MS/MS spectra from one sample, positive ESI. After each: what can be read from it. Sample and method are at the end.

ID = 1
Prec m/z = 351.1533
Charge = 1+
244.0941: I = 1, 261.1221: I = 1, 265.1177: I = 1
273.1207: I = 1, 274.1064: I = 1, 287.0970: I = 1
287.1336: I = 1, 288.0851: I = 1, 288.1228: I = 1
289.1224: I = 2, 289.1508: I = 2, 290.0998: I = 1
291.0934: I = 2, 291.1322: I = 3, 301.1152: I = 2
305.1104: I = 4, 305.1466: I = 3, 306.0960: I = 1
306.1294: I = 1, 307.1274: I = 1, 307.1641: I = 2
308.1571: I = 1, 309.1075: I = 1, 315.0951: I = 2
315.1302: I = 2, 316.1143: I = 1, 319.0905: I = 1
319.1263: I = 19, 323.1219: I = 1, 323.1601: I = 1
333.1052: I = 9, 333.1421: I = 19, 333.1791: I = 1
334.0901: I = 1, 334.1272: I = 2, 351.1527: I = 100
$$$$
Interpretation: Ion formula probably C17H23N2O6+. Eluted at 2.5 min.
Peaks:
- m/z 351.1527 C17H23N2O6+ precursor
- m/z 334.1272 C17H20NO6+ loss of NH3
- m/z 333.1421 C17H21N2O5+ loss of H2O
- m/z 323.1219 C15H19N2O6+ loss of C2H4
- m/z 319.1263 C16H19N2O5+ loss of CH4O
- m/z 307.1641 C16H23N2O4+ loss of CO2
- m/z 307.1274 C15H19N2O5+ loss of C2H4O
- m/z 305.1466 C16H21N2O4+ loss of CH2O2
- m/z 305.1104 C15H17N2O5+ loss of C2H6O
- m/z 301.1152 C16H17N2O4+ loss of CH6O2
- m/z 291.1322 C15H19N2O4+ loss of C2H4O2
- m/z 274.1064 C15H16NO4+ loss of C2H7NO2
- m/z 261.1221 C14H17N2O3+ loss of C3H6O3

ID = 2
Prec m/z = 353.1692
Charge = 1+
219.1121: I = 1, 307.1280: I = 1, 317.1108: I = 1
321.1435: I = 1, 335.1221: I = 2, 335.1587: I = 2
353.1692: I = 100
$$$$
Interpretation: Ion formula probably C17H25N2O6+. This ion alone may not settle the call. Eluted at 2.7 min.

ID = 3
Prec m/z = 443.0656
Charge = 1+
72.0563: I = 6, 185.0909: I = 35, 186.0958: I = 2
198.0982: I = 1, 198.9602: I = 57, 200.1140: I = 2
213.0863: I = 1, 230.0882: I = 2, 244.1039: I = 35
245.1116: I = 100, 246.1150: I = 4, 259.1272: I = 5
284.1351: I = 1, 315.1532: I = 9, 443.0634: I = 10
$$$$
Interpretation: Formula candidates: C18H20ClN2O7S+, score 0.11. Eluted at 2.7 min.

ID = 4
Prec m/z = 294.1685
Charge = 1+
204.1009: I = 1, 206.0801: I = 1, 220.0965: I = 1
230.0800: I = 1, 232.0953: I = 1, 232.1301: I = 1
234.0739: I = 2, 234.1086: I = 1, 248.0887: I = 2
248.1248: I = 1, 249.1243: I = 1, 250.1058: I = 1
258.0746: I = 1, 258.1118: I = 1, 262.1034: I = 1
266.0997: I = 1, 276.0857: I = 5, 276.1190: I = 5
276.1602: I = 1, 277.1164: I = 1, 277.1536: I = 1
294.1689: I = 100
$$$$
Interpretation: Likely metal adduct ion. A better scan would help confirm this. Eluted at 2.4 min.

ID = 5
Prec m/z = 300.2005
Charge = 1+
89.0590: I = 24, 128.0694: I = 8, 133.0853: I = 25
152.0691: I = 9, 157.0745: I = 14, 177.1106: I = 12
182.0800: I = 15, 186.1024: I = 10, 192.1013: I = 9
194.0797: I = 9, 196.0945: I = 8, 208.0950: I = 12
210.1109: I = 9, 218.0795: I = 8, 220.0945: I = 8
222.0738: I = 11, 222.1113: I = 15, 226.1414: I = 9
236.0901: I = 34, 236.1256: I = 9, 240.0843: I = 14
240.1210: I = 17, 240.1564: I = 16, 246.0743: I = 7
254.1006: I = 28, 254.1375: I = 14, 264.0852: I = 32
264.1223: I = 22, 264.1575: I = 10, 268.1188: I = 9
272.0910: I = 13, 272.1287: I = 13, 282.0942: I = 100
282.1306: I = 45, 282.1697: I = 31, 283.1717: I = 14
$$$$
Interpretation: Ion formula probably C12H30NO7+. Eluted at 2.6 min.

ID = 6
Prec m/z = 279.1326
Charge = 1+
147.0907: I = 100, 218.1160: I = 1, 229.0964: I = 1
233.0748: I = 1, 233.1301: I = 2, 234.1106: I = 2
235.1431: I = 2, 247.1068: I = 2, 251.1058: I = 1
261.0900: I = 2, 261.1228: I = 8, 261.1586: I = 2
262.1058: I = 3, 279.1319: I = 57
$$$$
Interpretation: [M+H]+ of C14H18N2O4, probably alpha-ribazole, Cc1cc2ncn(C3OC(CO)C(O)C3O)c2cc1C. Likely class: Nucleoside and nucleotide analogues. Eluted at 2.8 min.
Structure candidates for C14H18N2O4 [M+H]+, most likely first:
- 0.81 alpha-ribazole, Cc1cc2ncn(C3OC(CO)C(O)C3O)c2cc1C
- 0.19 something else
Peaks:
- m/z 279.1319 C14H19N2O4+ precursor
- m/z 147.0907 C9H11N2+ (*n1cnc2cc(C)c(C)cc21)

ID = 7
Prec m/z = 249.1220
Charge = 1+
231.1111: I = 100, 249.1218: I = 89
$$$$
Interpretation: Likely formula C13H16N2O3 ([M+H]+, ion C13H17N2O3+). A better scan would help confirm this. Eluted at 2.5 min.
Structure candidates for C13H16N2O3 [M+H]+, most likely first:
- 0.09 COc1ccc(C(O)c2nccn2C)cc1OC
- 0.03 (2,4-dimethoxyphenyl)-(1-methylimidazol-2-yl)methanol, COc1ccc(C(O)c2nccn2C)c(OC)c1
- 0.88 something else
Peaks:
- m/z 249.1218 C13H17N2O3+ precursor
- m/z 231.1111 C13H15N2O2+ loss of H2O

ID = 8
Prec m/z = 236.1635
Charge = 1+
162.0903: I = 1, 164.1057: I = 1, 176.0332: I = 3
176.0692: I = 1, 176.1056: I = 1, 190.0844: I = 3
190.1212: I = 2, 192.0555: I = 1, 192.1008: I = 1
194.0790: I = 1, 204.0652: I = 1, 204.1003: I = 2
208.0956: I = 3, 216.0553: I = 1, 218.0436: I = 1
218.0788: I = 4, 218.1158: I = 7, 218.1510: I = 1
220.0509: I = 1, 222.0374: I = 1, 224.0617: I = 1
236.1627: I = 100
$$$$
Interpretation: Ion formula probably C14H22NO2+. A better scan would help confirm this. Eluted at 2.8 min.

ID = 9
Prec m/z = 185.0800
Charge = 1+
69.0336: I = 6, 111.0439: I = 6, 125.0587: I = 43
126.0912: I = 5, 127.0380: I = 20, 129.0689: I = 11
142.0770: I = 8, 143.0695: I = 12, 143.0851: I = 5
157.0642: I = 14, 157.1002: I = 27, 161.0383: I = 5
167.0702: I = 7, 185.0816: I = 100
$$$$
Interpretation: Likely formula C9H12O4 ([M+H]+, ion C9H13O4+). Eluted at 2.8 min.
Structure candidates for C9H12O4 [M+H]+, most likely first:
- 0.10 prop-2-enyl 2-acetyl-3-oxobutanoate, C=CCOC(=O)C(C(C)=O)C(C)=O
- 0.04 (4-acetyl-5-methyl-2,3-dihydrofuran-3-yl) acetate, CC(=O)OC1COC(C)=C1C(C)=O
- 0.03 prop-1-en-2-yl 4-acetyloxybut-3-enoate, C=C(C)OC(=O)CC=COC(C)=O
- 0.83 something else
Peaks:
- m/z 185.0816 C9H13O4+ precursor
- m/z 143.0695 C7H11O3+ loss of C2H2O
- m/z 127.0380 C6H7O3+ loss of C3H6O
- m/z 125.0587 C7H9O2+ loss of C2H4O2
- m/z 111.0439 C6H7O2+ loss of C3H6O2
- m/z 69.0336 C4H5O+ loss of C5H8O3

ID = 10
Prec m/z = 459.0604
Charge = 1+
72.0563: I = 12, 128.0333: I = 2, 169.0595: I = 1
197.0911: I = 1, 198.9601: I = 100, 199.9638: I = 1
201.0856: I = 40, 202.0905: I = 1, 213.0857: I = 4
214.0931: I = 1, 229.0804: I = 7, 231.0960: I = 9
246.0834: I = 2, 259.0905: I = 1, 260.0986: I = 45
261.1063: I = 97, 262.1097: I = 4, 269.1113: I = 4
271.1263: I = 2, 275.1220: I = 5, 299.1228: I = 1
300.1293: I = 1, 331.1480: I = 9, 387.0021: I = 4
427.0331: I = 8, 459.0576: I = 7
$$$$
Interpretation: Formula candidates: C18H20ClN2O8S+, score 0.28. Eluted at 2.5 min.

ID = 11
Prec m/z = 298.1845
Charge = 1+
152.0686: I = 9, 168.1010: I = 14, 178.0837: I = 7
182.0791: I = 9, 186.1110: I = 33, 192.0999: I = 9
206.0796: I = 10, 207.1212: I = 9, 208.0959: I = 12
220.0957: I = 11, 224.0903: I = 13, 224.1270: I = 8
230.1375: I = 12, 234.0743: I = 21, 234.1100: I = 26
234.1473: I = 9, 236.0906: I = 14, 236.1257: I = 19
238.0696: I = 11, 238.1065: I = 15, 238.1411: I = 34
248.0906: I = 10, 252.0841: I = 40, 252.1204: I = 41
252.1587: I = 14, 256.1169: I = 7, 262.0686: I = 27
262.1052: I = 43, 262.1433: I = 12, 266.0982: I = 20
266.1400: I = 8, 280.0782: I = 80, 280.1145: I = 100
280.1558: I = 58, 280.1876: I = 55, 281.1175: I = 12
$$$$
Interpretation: Composition C12H28NO7+; not identified further. A better scan would help confirm this. Eluted at 2.3 min.

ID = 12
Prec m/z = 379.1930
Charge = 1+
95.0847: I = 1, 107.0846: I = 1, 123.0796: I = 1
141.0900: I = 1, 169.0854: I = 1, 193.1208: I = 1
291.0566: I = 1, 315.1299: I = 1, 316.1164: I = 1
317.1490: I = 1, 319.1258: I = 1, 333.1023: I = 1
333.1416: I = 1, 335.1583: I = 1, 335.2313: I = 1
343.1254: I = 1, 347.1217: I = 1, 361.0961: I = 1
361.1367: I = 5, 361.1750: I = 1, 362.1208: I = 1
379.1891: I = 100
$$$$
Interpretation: Composition C15H32NaO9+; not identified further. This ion alone may not settle the call. Eluted at 2.7 min.

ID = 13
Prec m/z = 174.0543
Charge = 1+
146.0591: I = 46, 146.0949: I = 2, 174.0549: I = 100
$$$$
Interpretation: Likely formula C10H7NO2 ([M+H]+, ion C10H8NO2+). A better scan would help confirm this. Eluted at 2.5 min.
Structure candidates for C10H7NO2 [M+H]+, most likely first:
- 0.33 2-quinolinecarboxylic acid, O=C(O)c1ccc2ccccc2n1
- 0.07 N-Phenylmaleimide, O=C1C=CC(=O)N1c1ccccc1
- 0.60 something else
Peaks:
- m/z 174.0549 C10H8NO2+ precursor
- m/z 146.0591 C9H8NO+ loss of CO

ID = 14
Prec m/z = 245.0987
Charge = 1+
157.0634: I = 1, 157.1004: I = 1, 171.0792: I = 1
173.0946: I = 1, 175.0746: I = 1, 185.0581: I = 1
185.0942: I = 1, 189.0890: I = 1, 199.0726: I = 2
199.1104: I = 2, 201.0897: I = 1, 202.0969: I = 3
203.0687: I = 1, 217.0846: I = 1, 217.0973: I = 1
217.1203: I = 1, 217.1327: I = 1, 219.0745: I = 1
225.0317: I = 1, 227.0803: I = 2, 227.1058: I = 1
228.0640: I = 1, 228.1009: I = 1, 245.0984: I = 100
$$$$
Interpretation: Reads as calcium adduct ion (CaC9H21N2OS+). Eluted at 2.6 min.

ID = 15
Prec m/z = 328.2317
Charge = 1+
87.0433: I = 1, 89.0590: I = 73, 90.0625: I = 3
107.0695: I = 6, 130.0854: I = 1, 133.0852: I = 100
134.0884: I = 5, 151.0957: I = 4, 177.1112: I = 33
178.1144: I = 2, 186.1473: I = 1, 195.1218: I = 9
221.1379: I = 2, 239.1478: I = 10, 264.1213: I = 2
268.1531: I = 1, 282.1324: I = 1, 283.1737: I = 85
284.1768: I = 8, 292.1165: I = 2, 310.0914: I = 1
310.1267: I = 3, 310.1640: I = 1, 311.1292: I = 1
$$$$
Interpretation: Tentatively CCOCCOCCOCCOCCOCCOCCO (C14H30O7, [M+NH4]+). Likely class: Organooxygen compounds. Eluted at 2.6 min.
Structure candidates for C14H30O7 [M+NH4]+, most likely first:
- 0.62 CCOCCOCCOCCOCCOCCOCCO
- 0.38 something else
Peaks:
- m/z 283.1737 C12H27O7+ loss of C2H7N
- m/z 239.1478 C10H23O6+ loss of C4H11NO
- m/z 195.1218 C8H19O5+ loss of C6H15NO2
- m/z 177.1112 C8H17O4+ loss of C6H17NO3
- m/z 133.0852 C6H13O3+ loss of C8H21NO4
- m/z 107.0695 C4H11O3+
- m/z 89.0590 C4H9O2+

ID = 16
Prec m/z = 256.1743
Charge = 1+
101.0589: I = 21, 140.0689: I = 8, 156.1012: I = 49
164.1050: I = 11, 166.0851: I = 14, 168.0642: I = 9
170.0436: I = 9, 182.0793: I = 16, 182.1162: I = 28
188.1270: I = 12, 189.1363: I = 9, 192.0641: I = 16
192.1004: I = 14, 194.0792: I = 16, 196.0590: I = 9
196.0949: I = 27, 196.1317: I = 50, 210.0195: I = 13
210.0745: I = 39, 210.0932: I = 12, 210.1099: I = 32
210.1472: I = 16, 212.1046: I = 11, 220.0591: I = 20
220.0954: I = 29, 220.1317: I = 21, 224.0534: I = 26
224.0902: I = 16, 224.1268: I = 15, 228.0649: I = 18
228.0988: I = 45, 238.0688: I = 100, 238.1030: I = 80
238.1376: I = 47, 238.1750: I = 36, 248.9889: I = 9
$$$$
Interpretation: Ion formula probably C10H26NO6+. This ion alone may not settle the call. Eluted at 2.2 min.

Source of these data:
Source given for the study: environmental samples
Mass spectrometer: LTQ Orbitrap Elite
Material: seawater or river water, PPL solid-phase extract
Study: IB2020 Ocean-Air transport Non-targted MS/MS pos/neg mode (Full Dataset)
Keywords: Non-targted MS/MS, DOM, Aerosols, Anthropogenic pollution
